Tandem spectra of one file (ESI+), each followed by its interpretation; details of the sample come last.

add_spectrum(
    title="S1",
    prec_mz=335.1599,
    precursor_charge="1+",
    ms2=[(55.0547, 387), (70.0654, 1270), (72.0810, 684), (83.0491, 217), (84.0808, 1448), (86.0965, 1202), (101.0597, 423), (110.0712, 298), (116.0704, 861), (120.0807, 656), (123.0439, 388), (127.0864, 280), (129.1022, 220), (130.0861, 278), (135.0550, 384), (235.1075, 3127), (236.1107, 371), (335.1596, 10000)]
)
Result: Formula candidates: C17H23N2O5+ (score 0.90, explains 92%). If right, neutral C17H22N2O5, [M+H]+. If C17H23N2O5+: fragment formulas: 235.1075 C12H15N2O3+, 135.0550 C7H7N2O+, 129.1022 C6H13N2O+, 127.0864 C6H11N2O+, 123.0439 C7H7O2+, 116.0704 C5H10NO2+, 101.0597 C5H9O2+, 86.0965 C5H12N+, 84.0808 C5H10N+, 83.0491 C5H7O+, 72.0810 C4H10N+, 70.0654 C4H8N+, 55.0547 C4H7+. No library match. It comes off at 1.9 min.

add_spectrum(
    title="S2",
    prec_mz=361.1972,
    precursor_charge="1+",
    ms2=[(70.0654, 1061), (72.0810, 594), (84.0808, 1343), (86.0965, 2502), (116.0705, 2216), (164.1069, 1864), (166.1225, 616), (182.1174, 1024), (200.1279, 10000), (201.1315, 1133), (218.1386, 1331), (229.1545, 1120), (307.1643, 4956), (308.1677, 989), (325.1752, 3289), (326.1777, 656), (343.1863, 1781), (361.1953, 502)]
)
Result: Ion C16H29N2O7+, likely [M+H]+ of C16H28N2O7; structure open. Class: Carboxylic acids and derivatives. It comes off at 1.5 min.
Assigned peaks: 361.1953 precursor; 343.1863 C16H27N2O6+ loss of H2O; 325.1752 C16H25N2O5+ loss of 2 H2O; 307.1643 C16H23N2O4+ loss of 3 H2O; 229.1545 C11H21N2O3+ loss of C5H8O4; 218.1386 C10H20NO4+ loss of C6H9NO3; 200.1279 C10H18NO3+ loss of C6H11NO4; 182.1174 C10H16NO2+ loss of C6H13NO5; 166.1225 C10H16NO+ loss of C6H13NO6; 164.1069 C10H14NO+ loss of C6H15NO6; 116.0705 C5H10NO2+; 86.0965 C5H12N+; 84.0808 C5H10N+; 72.0810 C4H10N+; 70.0654 C4H8N+

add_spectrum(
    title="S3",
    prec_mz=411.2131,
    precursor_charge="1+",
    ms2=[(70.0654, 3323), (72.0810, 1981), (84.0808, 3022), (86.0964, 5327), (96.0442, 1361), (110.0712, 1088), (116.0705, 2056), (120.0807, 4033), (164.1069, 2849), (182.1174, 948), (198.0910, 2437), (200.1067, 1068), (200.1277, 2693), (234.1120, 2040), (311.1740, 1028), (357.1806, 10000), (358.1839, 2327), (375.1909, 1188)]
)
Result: Ion C20H31N2O7+, likely [M+H]+ of C20H30N2O7; structure open. A better scan would help confirm this. It comes off at 2.1 min.
Assigned peaks: 375.1909 C20H27N2O5+ loss of 2 H2O; 357.1806 C20H25N2O4+ loss of 3 H2O; 311.1740 C19H23N2O2+ loss of CH8O5; 234.1120 C13H16NO3+ loss of C7H15NO4; 200.1277 C10H18NO3+; 200.1067 C13H14NO+; 198.0910 C13H12NO+; 182.1174 C10H16NO2+; 164.1069 C10H14NO+; 116.0705 C5H10NO2+; 96.0442 C5H6NO+; 86.0964 C5H12N+; 84.0808 C5H10N+; 72.0810 C4H10N+; 70.0654 C4H8N+

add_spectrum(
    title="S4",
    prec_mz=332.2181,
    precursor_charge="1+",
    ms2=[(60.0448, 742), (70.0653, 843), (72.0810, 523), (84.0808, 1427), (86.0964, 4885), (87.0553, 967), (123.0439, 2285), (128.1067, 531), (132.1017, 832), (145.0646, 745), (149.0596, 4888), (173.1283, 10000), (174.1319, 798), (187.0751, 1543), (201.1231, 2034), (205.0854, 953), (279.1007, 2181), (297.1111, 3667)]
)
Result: [M+H]+ of C15H29N3O5; a weak lead is Ser-Ile-Ile, CCC(C)C(NC(=O)C(NC(=O)C(N)CO)C(C)CC)C(=O)O or something close to it. Class: Carboxylic acids and derivatives. It comes off at 2.2 min.
Structure candidates for C15H29N3O5 [M+H]+, most likely first: Ser-Ile-Ile, CCC(C)C(NC(=O)C(NC(=O)C(N)CO)C(C)CC)C(=O)O: 9%; Ser-Leu-Leu, CC(C)CC(NC(=O)C(CC(C)C)NC(=O)C(N)CO)C(=O)O: 4%; Ser-Ile-Leu, CCC(C)C(NC(=O)C(N)CO)C(=O)NC(CC(C)C)C(=O)O: 3%; not listed: 84%
Assigned peaks: 201.1231 C9H17N2O3+ loss of C6H13NO2; 173.1283 C8H17N2O2+ loss of C7H13NO3; 149.0596 C9H9O2+ loss of C6H21N3O3; 145.0646 C10H9O+ loss of C5H21N3O4; 132.1017 C6H14NO2+; 128.1067 C7H14NO+; 123.0439 C7H7O2+; 87.0553 C3H7N2O+; 86.0964 C5H12N+; 84.0808 C5H10N+; 72.0810 C4H10N+; 70.0653 C4H8N+; 60.0448 C2H6NO+

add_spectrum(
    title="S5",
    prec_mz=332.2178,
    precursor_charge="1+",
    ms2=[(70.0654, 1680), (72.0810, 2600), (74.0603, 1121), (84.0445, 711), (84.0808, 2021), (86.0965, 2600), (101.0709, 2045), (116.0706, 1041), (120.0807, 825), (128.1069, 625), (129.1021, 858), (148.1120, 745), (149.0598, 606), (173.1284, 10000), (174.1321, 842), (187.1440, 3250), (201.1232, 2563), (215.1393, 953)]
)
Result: Ion C15H30N3O5+, likely [M+H]+ of C15H29N3O5; structure open. It comes off at 1.7 min.
Structure candidates for C15H29N3O5 [M+H]+, most likely first: Thr-Val-Leu, CC(C)CC(NC(=O)C(NC(=O)C(N)C(C)O)C(C)C)C(=O)O: 20%; Thr-Val-Ile, CCC(C)C(NC(=O)C(NC(=O)C(N)C(C)O)C(C)C)C(=O)O: 14%; not listed: 66%
Assigned peaks: 215.1393 C10H19N2O3+ loss of C5H11NO2; 201.1232 C9H17N2O3+ loss of C6H13NO2; 187.1440 C9H19N2O2+ loss of C6H11NO3; 173.1284 C8H17N2O2+ loss of C7H13NO3; 149.0598 C9H9O2+ loss of C6H21N3O3; 148.1120 C10H14N+ loss of C5H16N2O5; 129.1021 C6H13N2O+; 128.1069 C7H14NO+; 116.0706 C5H10NO2+; 101.0709 C4H9N2O+; 86.0965 C5H12N+; 84.0808 C5H10N+; 84.0445 C4H6NO+; 74.0603 C3H8NO+; 72.0810 C4H10N+; 70.0654 C4H8N+

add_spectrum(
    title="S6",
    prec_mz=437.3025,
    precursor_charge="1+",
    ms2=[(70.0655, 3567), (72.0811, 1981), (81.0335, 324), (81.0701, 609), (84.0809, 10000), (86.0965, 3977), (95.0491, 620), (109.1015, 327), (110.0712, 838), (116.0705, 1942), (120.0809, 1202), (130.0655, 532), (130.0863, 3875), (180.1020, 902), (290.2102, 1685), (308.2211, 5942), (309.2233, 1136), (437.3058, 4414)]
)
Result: Small ions: 130.0655 C9H8N+, 116.0705 C5H10NO2+, 86.0965 C5H12N+, 84.0809 C5H10N+, 81.0701 C6H9+, 72.0811 C4H10N+, 70.0655 C4H8N+. Formula candidates: C24H41N2O5+ (score 0.13, explains 98%). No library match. It comes off at 2.7 min.

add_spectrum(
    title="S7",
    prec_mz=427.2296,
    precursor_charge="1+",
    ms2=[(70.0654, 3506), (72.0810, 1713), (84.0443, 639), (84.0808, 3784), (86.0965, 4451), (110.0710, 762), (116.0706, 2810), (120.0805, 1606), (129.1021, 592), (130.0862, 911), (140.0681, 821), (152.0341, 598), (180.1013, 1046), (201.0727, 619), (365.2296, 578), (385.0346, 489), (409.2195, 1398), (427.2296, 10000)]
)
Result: Mass differences fit H2O to 409.2195. Small ions: 116.0706 C5H10NO2+, 86.0965 C5H12N+, 84.0808 C5H10N+, 84.0443 C4H6NO+, 72.0810 C4H10N+, 70.0654 C4H8N+. Formula: undetermined. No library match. It comes off at 2.7 min.

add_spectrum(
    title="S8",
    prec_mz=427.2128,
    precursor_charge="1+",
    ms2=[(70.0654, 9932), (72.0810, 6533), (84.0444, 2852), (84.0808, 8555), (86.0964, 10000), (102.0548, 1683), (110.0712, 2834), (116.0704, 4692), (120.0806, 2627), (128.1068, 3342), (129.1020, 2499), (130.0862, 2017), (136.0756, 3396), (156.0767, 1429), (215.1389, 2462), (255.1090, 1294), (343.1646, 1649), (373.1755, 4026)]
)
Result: Tentative composition C17H32N4NaO7+. This ion alone may not settle the call. It comes off at 1.7 min.
Assigned peaks: 255.1090 C10H15N4O4+ loss of C7H17NaO3; 156.0767 C6H10N3O2+; 136.0756 C8H10NO+; 129.1020 C6H13N2O+; 128.1068 C7H14NO+; 116.0704 C5H10NO2+; 110.0712 C5H8N3+; 102.0548 C4H8NO2+; 86.0964 C5H12N+; 84.0808 C5H10N+; 84.0444 C4H6NO+; 72.0810 C4H10N+; 70.0654 C4H8N+

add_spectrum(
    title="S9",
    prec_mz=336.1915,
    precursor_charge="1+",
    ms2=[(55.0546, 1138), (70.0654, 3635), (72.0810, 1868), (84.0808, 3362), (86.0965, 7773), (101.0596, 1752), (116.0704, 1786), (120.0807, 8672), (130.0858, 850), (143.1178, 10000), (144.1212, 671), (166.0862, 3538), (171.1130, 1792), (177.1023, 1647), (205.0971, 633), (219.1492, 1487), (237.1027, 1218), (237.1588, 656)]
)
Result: [M+H]+ of C17H25N3O4; a weak lead is Gly-Leu-Phe, CC(C)CC(NC(=O)CN)C(=O)NC(Cc1ccccc1)C(=O)O or something close to it. It comes off at 2.5 min.
Structure candidates for C17H25N3O4 [M+H]+, most likely first: Gly-Leu-Phe, CC(C)CC(NC(=O)CN)C(=O)NC(Cc1ccccc1)C(=O)O: 29%; Gly-Phe-Leu, CC(C)CC(NC(=O)C(Cc1ccccc1)NC(=O)CN)C(=O)O: 5%; Gly-Phe-Ile, CCC(C)C(NC(=O)C(Cc1ccccc1)NC(=O)CN)C(=O)O: 5%; Gly-Ile-Phe, CCC(C)C(NC(=O)CN)C(=O)NC(Cc1ccccc1)C(=O)O: 5%; not listed: 56%
Assigned peaks: 237.1588 C13H21N2O2+ loss of C4H5NO2; 237.1027 C15H13N2O+ loss of C2H13NO3; 219.1492 C13H19N2O+ loss of C4H7NO3; 205.0971 C11H13N2O2+ loss of C6H13NO2; 177.1023 C10H13N2O+ loss of C7H13NO3; 171.1130 C8H15N2O2+ loss of C9H11NO2; 166.0862 C9H12NO2+ loss of C8H14N2O2; 143.1178 C7H15N2O+ loss of C10H11NO3; 116.0704 C5H10NO2+; 101.0596 C5H9O2+; 86.0965 C5H12N+; 84.0808 C5H10N+; 72.0810 C4H10N+; 70.0654 C4H8N+; 55.0546 C4H7+

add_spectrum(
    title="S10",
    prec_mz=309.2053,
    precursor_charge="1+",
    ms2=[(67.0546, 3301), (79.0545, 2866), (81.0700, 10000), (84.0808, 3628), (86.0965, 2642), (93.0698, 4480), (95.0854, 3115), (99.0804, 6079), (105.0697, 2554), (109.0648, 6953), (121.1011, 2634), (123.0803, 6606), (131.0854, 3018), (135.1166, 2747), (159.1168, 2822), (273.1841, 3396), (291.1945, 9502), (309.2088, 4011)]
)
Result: Mass differences fit H2O to 291.1945, 2 H2O to 273.1841. Small ions: 159.1168 C12H15+, 135.1166 C10H15+, 131.0854 C10H11+, 121.1011 C9H13+, 105.0697 C8H9+, 95.0854 C7H11+, 93.0698 C7H9+, 86.0965 C5H12N+, 84.0808 C5H10N+, 81.0700 C6H9+, 79.0545 C6H7+, 67.0546 C5H7+. Formula: undetermined. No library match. It comes off at 2.5 min.

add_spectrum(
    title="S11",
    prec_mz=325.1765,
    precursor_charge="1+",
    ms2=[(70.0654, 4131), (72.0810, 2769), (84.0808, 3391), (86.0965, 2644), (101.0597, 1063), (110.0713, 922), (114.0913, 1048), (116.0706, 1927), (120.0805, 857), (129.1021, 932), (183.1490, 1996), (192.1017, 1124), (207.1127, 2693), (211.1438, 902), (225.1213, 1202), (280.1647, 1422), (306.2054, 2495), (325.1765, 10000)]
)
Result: Tentative composition C16H25N2O5+. A better scan would help confirm this. It comes off at 1.6 min.
Assigned peaks: 325.1765 precursor; 211.1438 C11H19N2O2+ loss of C5H6O3; 207.1127 C11H15N2O2+ loss of C5H10O3; 192.1017 C11H14NO2+ loss of C5H11NO3; 183.1490 C10H19N2O+ loss of C6H6O4; 129.1021 C6H13N2O+ loss of C10H12O4; 116.0706 C5H10NO2+; 114.0913 C6H12NO+; 101.0597 C5H9O2+; 86.0965 C5H12N+; 84.0808 C5H10N+; 72.0810 C4H10N+; 70.0654 C4H8N+

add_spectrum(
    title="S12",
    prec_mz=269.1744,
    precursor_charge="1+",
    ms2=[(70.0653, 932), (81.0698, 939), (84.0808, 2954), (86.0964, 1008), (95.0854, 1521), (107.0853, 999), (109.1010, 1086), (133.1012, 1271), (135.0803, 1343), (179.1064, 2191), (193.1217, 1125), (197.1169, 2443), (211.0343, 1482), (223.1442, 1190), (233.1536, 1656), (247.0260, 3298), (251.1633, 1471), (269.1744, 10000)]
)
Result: Mass differences fit H2O to 251.1633, 2 H2O to 233.1536. Small ions: 133.1012 C10H13+, 109.1010 C8H13+, 107.0853 C8H11+, 95.0854 C7H11+, 86.0964 C5H12N+, 84.0808 C5H10N+, 81.0698 C6H9+, 70.0653 C4H8N+. Formula: undetermined. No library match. It comes off at 2.2 min.

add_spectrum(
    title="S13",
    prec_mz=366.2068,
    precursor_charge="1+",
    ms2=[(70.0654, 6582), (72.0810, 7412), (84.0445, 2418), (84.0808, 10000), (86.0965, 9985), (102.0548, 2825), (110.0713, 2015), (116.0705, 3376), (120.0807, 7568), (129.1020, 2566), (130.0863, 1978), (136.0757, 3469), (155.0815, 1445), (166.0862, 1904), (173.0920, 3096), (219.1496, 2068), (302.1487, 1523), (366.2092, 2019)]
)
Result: Tentative composition C14H33NNaO8+. This ion alone may not settle the call. It comes off at 1.5 min.
Assigned peaks: 366.2092 precursor; 166.0862 C9H12NO2+; 136.0757 C8H10NO+; 116.0705 C5H10NO2+; 102.0548 C4H8NO2+; 86.0965 C5H12N+; 84.0808 C5H10N+; 84.0445 C4H6NO+; 72.0810 C4H10N+; 70.0654 C4H8N+

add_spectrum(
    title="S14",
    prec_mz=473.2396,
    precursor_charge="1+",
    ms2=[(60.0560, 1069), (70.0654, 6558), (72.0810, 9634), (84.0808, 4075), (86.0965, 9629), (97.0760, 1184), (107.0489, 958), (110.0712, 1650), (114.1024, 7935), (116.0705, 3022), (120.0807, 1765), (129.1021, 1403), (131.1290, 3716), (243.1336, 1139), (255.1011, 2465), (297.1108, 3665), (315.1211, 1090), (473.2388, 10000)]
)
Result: Ion C24H33N4O6+, likely [M+H]+ of C24H32N4O6; structure open. A better scan would help confirm this. It comes off at 2.5 min.
Assigned peaks: 473.2388 precursor; 297.1108 C18H17O4+ loss of C6H16N4O2; 255.1011 C16H15O3+; 243.1336 C11H19N2O4+; 131.1290 C5H15N4+; 129.1021 C6H13N2O+; 116.0705 C5H10NO2+; 114.1024 C5H12N3+; 110.0712 C5H8N3+; 107.0489 C7H7O+; 97.0760 C5H9N2+; 86.0965 C5H12N+; 84.0808 C5H10N+; 72.0810 C4H10N+; 70.0654 C4H8N+

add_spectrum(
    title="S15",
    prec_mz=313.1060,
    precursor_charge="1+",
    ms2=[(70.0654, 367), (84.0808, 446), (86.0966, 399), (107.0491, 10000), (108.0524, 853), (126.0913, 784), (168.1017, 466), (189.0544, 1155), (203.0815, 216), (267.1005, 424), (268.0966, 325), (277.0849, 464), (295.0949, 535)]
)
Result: Tentative composition C18H17O5+. This ion alone may not settle the call. It comes off at 2.8 min.
Assigned peaks: 295.0949 C18H15O4+ loss of H2O; 277.0849 C18H13O3+ loss of 2 H2O; 267.1005 C17H15O3+ loss of CH2O2; 189.0544 C11H9O3+ loss of C7H8O2; 107.0491 C7H7O+

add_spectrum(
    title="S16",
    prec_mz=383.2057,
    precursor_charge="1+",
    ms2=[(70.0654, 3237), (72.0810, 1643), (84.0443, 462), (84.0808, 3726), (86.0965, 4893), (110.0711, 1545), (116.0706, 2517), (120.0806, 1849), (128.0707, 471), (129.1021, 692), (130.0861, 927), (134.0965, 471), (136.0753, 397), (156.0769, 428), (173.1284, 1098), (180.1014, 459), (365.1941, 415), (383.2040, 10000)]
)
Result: Small ions: 134.0965 C9H12N+, 116.0706 C5H10NO2+, 86.0965 C5H12N+, 84.0808 C5H10N+, 84.0443 C4H6NO+, 72.0810 C4H10N+, 70.0654 C4H8N+. Formula candidates: C21H27N4O3+ (score 0.15, explains 100%). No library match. It comes off at 2.4 min.

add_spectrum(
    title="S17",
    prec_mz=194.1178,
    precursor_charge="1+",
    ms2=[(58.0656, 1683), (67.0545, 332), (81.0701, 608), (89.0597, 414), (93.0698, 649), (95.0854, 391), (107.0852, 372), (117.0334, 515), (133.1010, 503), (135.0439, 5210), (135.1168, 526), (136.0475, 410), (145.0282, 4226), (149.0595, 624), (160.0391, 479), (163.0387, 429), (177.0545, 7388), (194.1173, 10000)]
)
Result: Tentative composition C11H16NO2+. It comes off at 2.5 min.

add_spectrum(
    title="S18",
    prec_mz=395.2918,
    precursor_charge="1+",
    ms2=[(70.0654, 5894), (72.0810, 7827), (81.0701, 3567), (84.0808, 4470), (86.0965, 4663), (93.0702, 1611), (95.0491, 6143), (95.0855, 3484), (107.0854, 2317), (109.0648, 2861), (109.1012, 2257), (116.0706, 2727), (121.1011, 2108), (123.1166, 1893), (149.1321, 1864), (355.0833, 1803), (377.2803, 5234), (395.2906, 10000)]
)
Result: Ion C22H39N2O4+, likely [M+H]+ of C22H38N2O4; structure open. It comes off at 2.7 min.
Assigned peaks: 395.2906 precursor; 377.2803 C22H37N2O3+ loss of H2O; 149.1321 C11H17+; 123.1166 C9H15+; 121.1011 C9H13+; 116.0706 C5H10NO2+; 109.1012 C8H13+; 109.0648 C7H9O+; 107.0854 C8H11+; 95.0855 C7H11+; 95.0491 C6H7O+; 93.0702 C7H9+; 86.0965 C5H12N+; 84.0808 C5H10N+; 81.0701 C6H9+; 72.0810 C4H10N+; 70.0654 C4H8N+

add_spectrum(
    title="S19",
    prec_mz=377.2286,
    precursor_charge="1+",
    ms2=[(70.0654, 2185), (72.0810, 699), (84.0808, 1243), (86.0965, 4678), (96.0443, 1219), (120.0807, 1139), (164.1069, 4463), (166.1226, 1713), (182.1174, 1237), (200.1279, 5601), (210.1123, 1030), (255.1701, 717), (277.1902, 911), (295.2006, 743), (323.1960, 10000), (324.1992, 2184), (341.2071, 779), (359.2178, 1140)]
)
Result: Ion C17H33N2O7+, likely [M+H]+ of C17H32N2O7; structure open. It comes off at 1.9 min.
Assigned peaks: 359.2178 C17H31N2O6+ loss of H2O; 341.2071 C17H29N2O5+ loss of 2 H2O; 323.1960 C17H27N2O4+ loss of 3 H2O; 295.2006 C16H27N2O3+ loss of CH6O4; 277.1902 C16H25N2O2+ loss of CH8O5; 255.1701 C13H23N2O3+ loss of C4H10O4; 200.1279 C10H18NO3+ loss of C7H15NO4; 182.1174 C10H16NO2+ loss of C7H17NO5; 166.1226 C10H16NO+; 164.1069 C10H14NO+; 96.0443 C5H6NO+; 86.0965 C5H12N+; 84.0808 C5H10N+; 72.0810 C4H10N+; 70.0654 C4H8N+

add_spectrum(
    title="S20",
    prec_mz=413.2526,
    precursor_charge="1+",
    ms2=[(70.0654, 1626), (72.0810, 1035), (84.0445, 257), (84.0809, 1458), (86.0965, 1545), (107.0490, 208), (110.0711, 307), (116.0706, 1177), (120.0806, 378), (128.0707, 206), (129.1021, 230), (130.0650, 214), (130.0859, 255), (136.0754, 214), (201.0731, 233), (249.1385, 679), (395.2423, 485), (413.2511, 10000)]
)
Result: Mass differences fit H2O to 395.2423. Small ions: 130.0650 C9H8N+, 116.0706 C5H10NO2+, 86.0965 C5H12N+, 84.0809 C5H10N+, 84.0445 C4H6NO+, 72.0810 C4H10N+, 70.0654 C4H8N+. Formula candidates: C23H33N4O3+ (score 0.09, explains 93%). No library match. It comes off at 2.7 min.

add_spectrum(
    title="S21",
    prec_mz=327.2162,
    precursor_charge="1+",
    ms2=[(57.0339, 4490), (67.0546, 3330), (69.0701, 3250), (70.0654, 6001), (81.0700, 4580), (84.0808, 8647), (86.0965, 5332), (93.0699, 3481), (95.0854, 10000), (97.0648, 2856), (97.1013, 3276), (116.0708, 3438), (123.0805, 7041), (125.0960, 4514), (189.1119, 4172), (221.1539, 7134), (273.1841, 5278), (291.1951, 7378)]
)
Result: Mass differences fit 2 H2O to 291.1951, 3 H2O to 273.1841. Small ions: 116.0708 C5H10NO2+, 97.1013 C7H13+, 95.0854 C7H11+, 93.0699 C7H9+, 86.0965 C5H12N+, 84.0808 C5H10N+, 81.0700 C6H9+, 70.0654 C4H8N+, 69.0701 C5H9+, 67.0546 C5H7+, 57.0339 C3H5O+. Formula: undetermined. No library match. It comes off at 2.6 min.

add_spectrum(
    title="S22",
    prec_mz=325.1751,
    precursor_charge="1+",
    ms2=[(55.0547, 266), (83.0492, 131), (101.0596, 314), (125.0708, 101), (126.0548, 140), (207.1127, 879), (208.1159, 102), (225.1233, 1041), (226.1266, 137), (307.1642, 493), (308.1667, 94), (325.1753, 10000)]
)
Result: Ion formula C16H25N2O5+; adduct and structure open. A better scan would help confirm this. It comes off at 1.9 min.
Assigned peaks: 325.1753 precursor; 307.1642 C16H23N2O4+ loss of H2O; 225.1233 C11H17N2O3+ loss of C5H8O2; 207.1127 C11H15N2O2+ loss of C5H10O3; 126.0548 C6H8NO2+ loss of C10H17NO3; 125.0708 C6H9N2O+; 101.0596 C5H9O2+; 83.0492 C5H7O+; 55.0547 C4H7+

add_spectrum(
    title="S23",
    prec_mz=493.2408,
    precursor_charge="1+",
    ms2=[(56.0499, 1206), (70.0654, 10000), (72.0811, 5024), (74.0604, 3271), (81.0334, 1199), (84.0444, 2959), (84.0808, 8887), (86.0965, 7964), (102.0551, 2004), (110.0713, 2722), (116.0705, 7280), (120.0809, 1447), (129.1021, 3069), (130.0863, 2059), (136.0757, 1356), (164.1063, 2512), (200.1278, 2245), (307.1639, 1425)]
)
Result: Tentative composition C20H34N6NaO7+. A better scan would help confirm this. It comes off at 1.6 min.
Assigned peaks: 200.1278 C10H18NO3+; 164.1063 C10H14NO+; 136.0757 C8H10NO+; 129.1021 C6H13N2O+; 116.0705 C5H10NO2+; 110.0713 C5H8N3+; 102.0551 C4H8NO2+; 86.0965 C5H12N+; 84.0808 C5H10N+; 84.0444 C4H6NO+; 81.0334 C5H5O+; 74.0604 C3H8NO+; 72.0811 C4H10N+; 70.0654 C4H8N+; 56.0499 C3H6N+

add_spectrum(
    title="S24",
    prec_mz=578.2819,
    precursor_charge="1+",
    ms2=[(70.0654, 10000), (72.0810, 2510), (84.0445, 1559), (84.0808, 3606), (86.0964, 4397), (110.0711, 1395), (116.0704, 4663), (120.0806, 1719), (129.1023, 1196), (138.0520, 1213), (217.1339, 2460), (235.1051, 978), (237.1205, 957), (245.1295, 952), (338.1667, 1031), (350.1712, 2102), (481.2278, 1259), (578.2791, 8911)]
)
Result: Ion C25H41N5NaO9+, likely [M+Na]+ of C25H41N5O9; structure open. It comes off at 1.8 min.
Assigned peaks: 578.2791 precursor; 217.1339 C13H17N2O+; 129.1023 C6H13N2O+; 116.0704 C5H10NO2+; 110.0711 C5H8N3+; 86.0964 C5H12N+; 84.0808 C5H10N+; 84.0445 C4H6NO+; 72.0810 C4H10N+; 70.0654 C4H8N+

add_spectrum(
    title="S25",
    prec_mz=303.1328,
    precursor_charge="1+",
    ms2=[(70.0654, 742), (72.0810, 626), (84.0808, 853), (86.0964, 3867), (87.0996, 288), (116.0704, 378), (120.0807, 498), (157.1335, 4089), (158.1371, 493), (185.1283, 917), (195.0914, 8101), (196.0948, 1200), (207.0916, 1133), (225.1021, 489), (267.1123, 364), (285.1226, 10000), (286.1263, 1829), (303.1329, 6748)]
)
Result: [M+H]+ of C16H18N2O4; best candidate, uncertain: Aspergillspin B, OCC(O)C(O)CC(O)c1nccc2c1[nH]c1ccccc12. It comes off at 1.7 min.
Structure candidates for C16H18N2O4 [M+H]+, most likely first: Aspergillspin B, OCC(O)C(O)CC(O)c1nccc2c1[nH]c1ccccc12: 62%; not listed: 38%
Assigned peaks: 303.1329 precursor; 285.1226 C16H17N2O3+ loss of H2O; 225.1021 C14H13N2O+ loss of C2H6O3; 207.0916 C14H11N2+ loss of C2H8O4; 195.0914 C13H11N2+ loss of C3H8O4; 86.0964 C5H12N+; 84.0808 C5H10N+; 72.0810 C4H10N+; 70.0654 C4H8N+

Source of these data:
Species: Mus musculus
Mass spectrometer: Q Exactive
Study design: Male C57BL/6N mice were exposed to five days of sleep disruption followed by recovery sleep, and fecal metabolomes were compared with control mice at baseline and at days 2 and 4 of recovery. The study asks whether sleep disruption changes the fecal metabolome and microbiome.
Method: C18 UHPLC, Q Exactive, positive mode
Material: feces
Strain: C57BL/6N
Study: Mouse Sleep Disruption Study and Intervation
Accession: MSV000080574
